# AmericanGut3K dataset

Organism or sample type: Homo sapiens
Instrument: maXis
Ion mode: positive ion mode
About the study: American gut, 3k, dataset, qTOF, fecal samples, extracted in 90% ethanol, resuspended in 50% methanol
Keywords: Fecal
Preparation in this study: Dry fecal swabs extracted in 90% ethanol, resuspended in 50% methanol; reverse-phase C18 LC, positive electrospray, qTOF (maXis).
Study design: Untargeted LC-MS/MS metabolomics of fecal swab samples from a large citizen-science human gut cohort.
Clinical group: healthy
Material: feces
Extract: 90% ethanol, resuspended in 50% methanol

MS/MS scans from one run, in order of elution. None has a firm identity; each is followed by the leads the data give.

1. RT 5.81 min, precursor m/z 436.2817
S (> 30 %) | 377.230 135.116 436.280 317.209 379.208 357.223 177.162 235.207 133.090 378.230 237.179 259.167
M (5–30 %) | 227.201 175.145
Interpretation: Tentative composition C21H43NO6P+.

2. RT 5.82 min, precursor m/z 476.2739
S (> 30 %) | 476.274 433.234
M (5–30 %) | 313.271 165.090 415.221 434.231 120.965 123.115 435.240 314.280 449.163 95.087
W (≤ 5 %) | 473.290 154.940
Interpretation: The ion is C21H44NNaO7P+. This scan alone may not settle the call.

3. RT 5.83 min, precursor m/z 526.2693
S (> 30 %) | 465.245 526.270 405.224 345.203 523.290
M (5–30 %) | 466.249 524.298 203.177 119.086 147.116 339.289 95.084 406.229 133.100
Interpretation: By mass alone: 147.116 C11H15+, 133.100 C10H13+, 119.086 C9H11+. No confident formula. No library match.

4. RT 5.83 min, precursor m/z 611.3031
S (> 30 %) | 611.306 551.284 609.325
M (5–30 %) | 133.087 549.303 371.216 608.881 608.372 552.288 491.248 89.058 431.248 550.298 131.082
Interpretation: By mass alone: 89.058 C4H9O2+. Commonly read as 89.058 (polyethylene glycol unit), though other structures fit. No confident formula. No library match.

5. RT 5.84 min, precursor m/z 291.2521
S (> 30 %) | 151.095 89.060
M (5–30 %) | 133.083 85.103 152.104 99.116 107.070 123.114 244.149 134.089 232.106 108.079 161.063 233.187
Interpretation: C16H35O4+; most likely C16H34O4 as [M+H]+. No structure assigned. This scan alone may not settle the call.
Peak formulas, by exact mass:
  151.095 C6H15O4+
  107.070 C4H11O3+
  99.116 C7H15+
Ranked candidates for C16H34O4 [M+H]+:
  0.24 2-[2-(2-decoxyethoxy)ethoxy]ethanol, CCCCCCCCCCOCCOCCOCCO
  0.76 something else

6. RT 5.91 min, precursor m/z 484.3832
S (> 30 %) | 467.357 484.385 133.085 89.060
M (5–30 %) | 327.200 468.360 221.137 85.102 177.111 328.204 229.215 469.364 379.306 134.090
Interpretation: [M+NH4]+ of C24H50O8; a weak lead is CCCCCCCCCCOCCOCCOCCOCCOCCOCCOCCO or something close to it.
Peak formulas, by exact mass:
  484.385 C24H54NO8+ precursor
  467.357 C24H51O8+
  327.200 C14H31O8+
  229.215 C14H29O2+
  221.137 C10H21O5+
  177.111 C8H17O4+
  133.085 C6H13O3+
  89.060 C4H9O2+
  85.102 C6H13+
Ranked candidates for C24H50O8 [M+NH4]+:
  0.57 CCCCCCCCCCOCCOCCOCCOCCOCCOCCOCCO
  0.06 CC(C)CCCCCCCOCCOCCOCCOCCOCCOCCOCCO
  0.37 something else

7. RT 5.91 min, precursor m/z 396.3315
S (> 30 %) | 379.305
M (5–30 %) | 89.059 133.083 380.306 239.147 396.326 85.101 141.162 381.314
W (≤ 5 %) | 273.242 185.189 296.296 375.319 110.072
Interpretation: C20H46NO6+; most likely C20H42O6 as [M+NH4]+. No structure assigned. This scan alone may not settle the call.
Peak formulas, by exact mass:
  396.326 C20H46NO6+ precursor
  379.305 C20H43O6+
  239.147 C10H23O6+
  185.189 C12H25O+
  89.059 C4H9O2+
  85.101 C6H13+
Ranked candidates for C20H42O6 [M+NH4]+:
  0.40 2-[2-[2-[2-(2-decoxyethoxy)ethoxy]ethoxy]ethoxy]ethanol, CCCCCCCCCCOCCOCCOCCOCCOCCO
  0.07 CCCCCCC(C)CCOCCOCCOCCOCCOCCO
  0.06 CCC(C)CCCCCCOCCOCCOCCOCCOCCO
  0.04 CC(C)CCCC(C)CCOCCOCCOCCOCCOCCO
  0.03 CC(C)CCCCCCCOCCOCCOCCOCCOCCO
  0.40 something else

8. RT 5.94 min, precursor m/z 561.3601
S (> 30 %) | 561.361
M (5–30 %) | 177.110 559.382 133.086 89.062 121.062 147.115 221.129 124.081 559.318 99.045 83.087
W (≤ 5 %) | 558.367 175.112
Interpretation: By mass alone: 133.086 C6H13O3+. Commonly read as 133.086 (polyethylene glycol unit), though other structures fit. No confident formula. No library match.

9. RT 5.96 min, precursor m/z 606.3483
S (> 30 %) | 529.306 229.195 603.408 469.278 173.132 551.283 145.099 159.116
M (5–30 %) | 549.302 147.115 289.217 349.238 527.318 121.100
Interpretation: Tentative composition C29H52NO12+. This scan alone may not settle the call.
Peak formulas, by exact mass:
  527.318 C28H47O9+
  469.278 C25H41O8+
  289.217 C19H29O2+
  229.195 C17H25+
  173.132 C13H17+
  159.116 C12H15+
  121.100 C9H13+

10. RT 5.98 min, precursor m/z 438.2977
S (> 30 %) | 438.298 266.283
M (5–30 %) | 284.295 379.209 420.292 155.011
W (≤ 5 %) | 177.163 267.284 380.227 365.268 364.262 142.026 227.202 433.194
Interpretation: Likely the lipid LPE O-16:1 (C21H44NO6P, [M+H]+).
Peak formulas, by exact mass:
  438.298 C21H45NO6P+ precursor
  284.295 C18H38NO+
  266.283 C18H36N+
  177.163 C13H21+
  155.011 C3H8O5P+
  142.026 C2H9NO4P+

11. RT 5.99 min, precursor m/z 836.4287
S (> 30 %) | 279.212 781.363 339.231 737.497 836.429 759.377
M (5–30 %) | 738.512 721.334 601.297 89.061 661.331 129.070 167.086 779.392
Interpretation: Tentative composition C39H66NO18+. This ion alone may not settle the call.

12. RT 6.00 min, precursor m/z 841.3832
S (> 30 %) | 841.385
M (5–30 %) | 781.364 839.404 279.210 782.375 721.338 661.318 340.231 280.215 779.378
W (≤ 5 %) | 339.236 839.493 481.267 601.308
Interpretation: Tentative composition C41H54N8NaO10+. This scan alone may not settle the call.
Peak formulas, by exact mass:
  841.385 C41H54N8NaO10+ precursor
  279.210 C21H27+

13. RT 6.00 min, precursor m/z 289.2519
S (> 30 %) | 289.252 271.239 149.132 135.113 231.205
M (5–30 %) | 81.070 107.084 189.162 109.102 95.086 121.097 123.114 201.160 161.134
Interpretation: The ion is C20H33O+.

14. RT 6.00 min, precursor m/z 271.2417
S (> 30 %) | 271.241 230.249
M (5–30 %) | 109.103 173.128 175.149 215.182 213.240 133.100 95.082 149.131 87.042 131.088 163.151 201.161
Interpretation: By mass alone: 149.131 C11H17+. No confident formula. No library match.

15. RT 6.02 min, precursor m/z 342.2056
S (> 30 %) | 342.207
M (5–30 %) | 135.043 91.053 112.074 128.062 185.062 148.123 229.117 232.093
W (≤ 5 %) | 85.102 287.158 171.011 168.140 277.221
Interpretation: Tentative composition C21H28NO3+.

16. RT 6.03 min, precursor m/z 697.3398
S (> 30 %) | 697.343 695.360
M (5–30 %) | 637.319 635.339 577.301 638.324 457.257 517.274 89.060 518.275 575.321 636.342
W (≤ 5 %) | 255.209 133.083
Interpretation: Tentative composition C33H54NaO14+. This scan alone may not settle the call.
Peak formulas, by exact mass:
  697.343 C33H54NaO14+ precursor
  635.339 C32H52NaO11+
  577.301 C31H45O10+
  517.274 C27H42NaO8+
  457.257 C25H38NaO6+
  255.209 C19H27+

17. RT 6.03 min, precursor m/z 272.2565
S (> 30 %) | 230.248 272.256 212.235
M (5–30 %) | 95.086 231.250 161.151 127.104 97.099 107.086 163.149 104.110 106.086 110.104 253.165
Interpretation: Tentative composition C16H34NO2+.
Peak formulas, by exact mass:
  272.256 C16H34NO2+ precursor
  230.248 C14H32NO+
  107.086 C8H11+
  106.086 C4H12NO2+
  95.086 C7H11+

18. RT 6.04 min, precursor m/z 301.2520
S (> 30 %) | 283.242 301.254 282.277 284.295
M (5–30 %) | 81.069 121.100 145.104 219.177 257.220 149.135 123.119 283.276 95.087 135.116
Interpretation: Losses from the precursor: H2O to 283.242. By mass alone: 135.116 C10H15+, 121.100 C9H13+, 81.069 C6H9+. No confident formula. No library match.

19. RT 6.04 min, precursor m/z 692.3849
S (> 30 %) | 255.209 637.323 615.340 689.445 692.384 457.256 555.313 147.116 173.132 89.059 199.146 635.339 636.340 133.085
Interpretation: Tentative composition C33H58NO14+. This scan alone may not settle the call.
Peak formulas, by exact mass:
  692.384 C33H58NO14+ precursor
  637.323 C29H51NO14+•
  555.313 C29H47O10+
  255.209 C19H27+
  199.146 C15H19+
  173.132 C13H17+
  147.116 C11H15+
  133.085 C6H13O3+
  89.059 C4H9O2+

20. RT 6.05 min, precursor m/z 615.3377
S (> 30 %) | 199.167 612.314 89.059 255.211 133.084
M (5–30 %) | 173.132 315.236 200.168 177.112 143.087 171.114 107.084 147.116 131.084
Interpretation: Tentative composition C31H51O12+. This scan alone may not settle the call.

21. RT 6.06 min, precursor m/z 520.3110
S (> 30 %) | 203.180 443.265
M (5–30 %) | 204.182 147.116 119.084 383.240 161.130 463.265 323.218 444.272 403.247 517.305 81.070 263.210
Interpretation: Tentative composition C25H46NO10+.
Peak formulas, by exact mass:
  443.265 C23H39O8+
  403.247 C24H35O5+
  383.240 C21H35O6+
  323.218 C19H31O4+
  203.180 C15H23+
  147.116 C11H15+
  119.084 C9H11+
  81.070 C6H9+

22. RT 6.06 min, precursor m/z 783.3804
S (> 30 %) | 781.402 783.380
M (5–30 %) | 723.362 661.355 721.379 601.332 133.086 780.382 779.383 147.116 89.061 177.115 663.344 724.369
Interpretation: By mass alone: 147.116 C11H15+, 133.086 C6H13O3+. No confident formula. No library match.

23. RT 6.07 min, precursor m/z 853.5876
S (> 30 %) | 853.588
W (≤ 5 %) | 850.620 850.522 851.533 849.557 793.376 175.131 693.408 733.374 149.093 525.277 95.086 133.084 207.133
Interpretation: Tentative composition C42H86NaO15+. This ion alone may not settle the call.

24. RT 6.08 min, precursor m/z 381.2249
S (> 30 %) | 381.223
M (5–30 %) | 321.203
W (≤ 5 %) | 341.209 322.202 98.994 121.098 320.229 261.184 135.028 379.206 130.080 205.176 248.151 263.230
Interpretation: Tentative composition C19H34NaO6+. This scan alone may not settle the call.
Peak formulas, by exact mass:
  381.223 C19H34NaO6+ precursor
  321.203 C17H30NaO4+
  261.184 C17H25O2+
  135.028 C4H7O5+

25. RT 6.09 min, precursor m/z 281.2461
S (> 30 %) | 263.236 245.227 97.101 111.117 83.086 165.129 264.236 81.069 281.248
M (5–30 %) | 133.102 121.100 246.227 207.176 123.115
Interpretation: The ion is C18H33O2+. This scan alone may not settle the call.

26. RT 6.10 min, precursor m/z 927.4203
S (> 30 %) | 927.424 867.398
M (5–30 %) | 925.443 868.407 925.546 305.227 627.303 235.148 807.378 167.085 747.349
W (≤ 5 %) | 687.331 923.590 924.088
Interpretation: Losses from the precursor: C2H4O2 to 867.398. No confident formula. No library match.

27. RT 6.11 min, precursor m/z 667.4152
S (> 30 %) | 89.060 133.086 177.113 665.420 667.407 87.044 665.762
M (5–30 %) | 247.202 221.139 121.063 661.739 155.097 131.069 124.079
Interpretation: By mass alone: 133.086 C6H13O3+, 89.060 C4H9O2+, 87.044 C4H7O2+. Commonly read as 133.086 (polyethylene glycol unit), 89.060 (polyethylene glycol unit), though other structures fit. No confident formula. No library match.

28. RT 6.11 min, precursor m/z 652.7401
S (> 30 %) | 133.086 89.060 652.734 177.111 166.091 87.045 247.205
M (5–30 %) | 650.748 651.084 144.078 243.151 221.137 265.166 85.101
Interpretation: By mass alone: 133.086 C6H13O3+, 89.060 C4H9O2+, 87.045 C4H7O2+, 85.101 C6H13+. Commonly read as 133.086 (polyethylene glycol unit), 89.060 (polyethylene glycol unit), though other structures fit. No confident formula. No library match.

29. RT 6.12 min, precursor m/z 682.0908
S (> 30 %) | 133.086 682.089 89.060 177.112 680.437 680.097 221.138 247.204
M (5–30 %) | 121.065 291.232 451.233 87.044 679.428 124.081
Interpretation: By mass alone: 133.086 C6H13O3+, 121.065 C8H9O+, 89.060 C4H9O2+, 87.044 C4H7O2+. Commonly read as 133.086 (polyethylene glycol unit), 89.060 (polyethylene glycol unit), though other structures fit. No confident formula. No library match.
